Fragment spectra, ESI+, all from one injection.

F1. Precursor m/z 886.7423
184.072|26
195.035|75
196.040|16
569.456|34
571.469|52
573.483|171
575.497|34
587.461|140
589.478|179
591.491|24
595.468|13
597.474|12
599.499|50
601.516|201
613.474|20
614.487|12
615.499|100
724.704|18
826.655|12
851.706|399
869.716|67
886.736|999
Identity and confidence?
Mass differences fit NH3 to 869.716, H2O + NH3 to 851.706. No formula scored well. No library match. Eluted at 535 s.

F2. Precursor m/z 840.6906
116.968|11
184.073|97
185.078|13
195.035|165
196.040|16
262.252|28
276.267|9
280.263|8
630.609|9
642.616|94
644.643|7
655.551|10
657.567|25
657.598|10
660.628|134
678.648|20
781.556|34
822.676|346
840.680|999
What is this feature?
The ion is C49H94NO9+. Eluted at 492 s.

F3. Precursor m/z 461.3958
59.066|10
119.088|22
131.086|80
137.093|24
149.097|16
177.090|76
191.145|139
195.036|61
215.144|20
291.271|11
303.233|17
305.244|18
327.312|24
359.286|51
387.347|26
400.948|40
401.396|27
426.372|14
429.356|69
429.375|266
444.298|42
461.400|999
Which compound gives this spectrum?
Tentative composition C30H53O3+. Eluted at 312 s.

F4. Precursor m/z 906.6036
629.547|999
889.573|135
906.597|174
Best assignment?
A weak lead: PI 38:3, C47H85O13P, [M+NH4]+. (p = 0.50). Eluted at 368 s.
Peak assignments: 629.547 C41H73O4+ | 906.597 C47H89NO13P+ precursor

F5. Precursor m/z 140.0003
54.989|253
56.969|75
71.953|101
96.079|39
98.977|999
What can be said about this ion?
Likely inorganic or metal-containing ion. (p = 0.80). Eluted at 248 s.

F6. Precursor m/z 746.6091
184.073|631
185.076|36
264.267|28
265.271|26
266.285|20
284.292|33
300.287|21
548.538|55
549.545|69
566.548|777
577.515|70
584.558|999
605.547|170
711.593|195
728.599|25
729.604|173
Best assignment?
Mass differences fit C6H10O5 to 584.558, C6H12O6 to 566.548. No formula scored well. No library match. Eluted at 414 s.

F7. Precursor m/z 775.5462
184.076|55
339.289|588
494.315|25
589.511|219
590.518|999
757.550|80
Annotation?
Tentative composition C42H80O10P+. Eluted at 338 s.
Peak assignments: 339.289 C21H39O3+

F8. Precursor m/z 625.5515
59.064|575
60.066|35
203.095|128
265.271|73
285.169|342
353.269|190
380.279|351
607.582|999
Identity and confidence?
Tentative composition C37H73N2O5+. This ion alone may not settle the call. Eluted at 452 s.

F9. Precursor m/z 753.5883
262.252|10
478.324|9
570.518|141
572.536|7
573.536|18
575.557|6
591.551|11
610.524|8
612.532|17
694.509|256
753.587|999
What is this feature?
The ion is C41H83N2NaO6P+. Eluted at 407 s.

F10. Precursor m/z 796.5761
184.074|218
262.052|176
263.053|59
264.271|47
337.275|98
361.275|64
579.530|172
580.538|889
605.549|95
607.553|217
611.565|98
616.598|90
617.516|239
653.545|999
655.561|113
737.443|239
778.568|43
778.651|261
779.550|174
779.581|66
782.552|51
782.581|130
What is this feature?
Mass differences fit NH3 to 779.550, C2H8NO4P to 655.561. No formula scored well. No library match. Eluted at 387 s.

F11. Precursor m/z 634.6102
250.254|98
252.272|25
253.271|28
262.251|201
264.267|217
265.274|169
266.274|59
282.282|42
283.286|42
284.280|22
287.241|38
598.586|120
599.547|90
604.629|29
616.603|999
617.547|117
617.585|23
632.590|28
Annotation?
Mass differences fit H2O to 616.603. Ranked ion formulas (unconfirmed): C41H80NO3+, score 0.89. The first would be C41H79NO3 as [M+H]+. Under C41H80NO3+: peaks explained: 616.603 C41H78NO2+, 264.267 C18H34N+, 250.254 C17H32N+. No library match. Eluted at 500 s.

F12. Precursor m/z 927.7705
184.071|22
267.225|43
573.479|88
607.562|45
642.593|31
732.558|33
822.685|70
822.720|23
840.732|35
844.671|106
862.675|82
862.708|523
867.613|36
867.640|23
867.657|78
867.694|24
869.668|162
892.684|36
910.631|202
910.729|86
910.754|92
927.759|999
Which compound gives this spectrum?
The ion is C57H103N2O7+. This ion alone may not settle the call. Eluted at 533 s.

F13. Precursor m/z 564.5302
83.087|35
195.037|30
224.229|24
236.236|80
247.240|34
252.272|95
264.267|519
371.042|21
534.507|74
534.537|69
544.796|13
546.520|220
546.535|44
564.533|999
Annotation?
The ion is C36H70NO3+. This scan alone may not settle the call. Eluted at 401 s.

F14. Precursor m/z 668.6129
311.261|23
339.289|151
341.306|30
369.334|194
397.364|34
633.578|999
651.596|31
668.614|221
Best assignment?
The ion is C41H82NO5+. Eluted at 542 s.

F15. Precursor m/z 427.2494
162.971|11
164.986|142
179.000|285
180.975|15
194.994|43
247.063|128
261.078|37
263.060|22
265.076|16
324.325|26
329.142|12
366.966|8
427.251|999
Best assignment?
Ranked ion formulas (unconfirmed): C23H39O5S+, score 0.23. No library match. Eluted at 391 s.

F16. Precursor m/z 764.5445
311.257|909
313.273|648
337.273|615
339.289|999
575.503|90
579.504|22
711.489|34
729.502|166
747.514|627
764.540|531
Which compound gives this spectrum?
Likely formula C40H75O10P ([M+NH4]+, ion C40H79NO10P+). Class: Glycerophospholipids. (p = 0.74). Eluted at 301 s.
Peak assignments: 311.257 C19H35O3+ | 313.273 C19H37O3+ | 337.273 C21H37O3+ | 339.289 C21H39O3+ | 575.503 C37H67O4+ | 729.502 C40H74O9P+ (H2O + NH3 lost) | 747.514 C40H76O10P+ (NH3 lost) | 764.540 C40H79NO10P+ precursor

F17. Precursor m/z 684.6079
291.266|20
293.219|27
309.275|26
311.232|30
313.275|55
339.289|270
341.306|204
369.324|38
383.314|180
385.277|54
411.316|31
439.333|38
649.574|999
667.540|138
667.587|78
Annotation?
Likely formula C41H78O6 ([M+NH4]+, ion C41H82NO6+). Class: Glycerolipids. (p = 0.91). Eluted at 457 s.
Peak assignments: 313.275 C19H37O3+ | 339.289 C21H39O3+ | 341.306 C21H41O3+ | 383.314 C23H43O4+ | 649.574 C41H77O5+ (H2O + NH3 lost) | 667.587 C41H79O6+ (NH3 lost)

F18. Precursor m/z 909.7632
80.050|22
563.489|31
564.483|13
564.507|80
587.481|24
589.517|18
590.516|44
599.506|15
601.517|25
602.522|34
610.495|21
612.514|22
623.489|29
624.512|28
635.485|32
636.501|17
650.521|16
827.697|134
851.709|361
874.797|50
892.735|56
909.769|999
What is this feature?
Tentative composition C58H102NO6+. Eluted at 612 s.

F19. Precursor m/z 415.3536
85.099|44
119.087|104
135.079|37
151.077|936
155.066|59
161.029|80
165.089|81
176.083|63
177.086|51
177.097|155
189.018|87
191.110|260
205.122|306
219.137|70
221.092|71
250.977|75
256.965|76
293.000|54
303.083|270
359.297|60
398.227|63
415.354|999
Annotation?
Tentative composition C26H48NaO2+. This ion alone may not settle the call. Eluted at 308 s.

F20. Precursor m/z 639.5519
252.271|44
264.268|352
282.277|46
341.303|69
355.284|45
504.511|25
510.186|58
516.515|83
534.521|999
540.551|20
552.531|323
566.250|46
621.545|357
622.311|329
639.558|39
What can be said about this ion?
Tentative composition C39H75O6+. This ion alone may not settle the call. Eluted at 430 s.

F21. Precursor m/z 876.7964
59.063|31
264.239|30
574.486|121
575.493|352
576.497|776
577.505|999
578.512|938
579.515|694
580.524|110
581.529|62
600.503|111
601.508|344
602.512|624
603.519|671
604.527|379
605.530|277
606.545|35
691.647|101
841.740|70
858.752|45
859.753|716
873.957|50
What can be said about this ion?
No formula scored well. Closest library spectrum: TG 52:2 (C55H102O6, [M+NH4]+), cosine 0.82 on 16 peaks; too weak to name it. Eluted at 619 s.

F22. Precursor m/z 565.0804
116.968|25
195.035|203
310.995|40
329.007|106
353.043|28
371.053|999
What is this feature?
Ranked ion formulas (unconfirmed): C16H27N2O16P2+, score 0.29. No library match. Eluted at 394 s.

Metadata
Sample origin: Mus musculus
This injection: strain: BTBR; treatment: high-fat diet (54% kcal lard); material: sciatic nerve; genotype: ob/+ heterozygote; method: QTOF positive mode; time: 36 weeks of age
Project: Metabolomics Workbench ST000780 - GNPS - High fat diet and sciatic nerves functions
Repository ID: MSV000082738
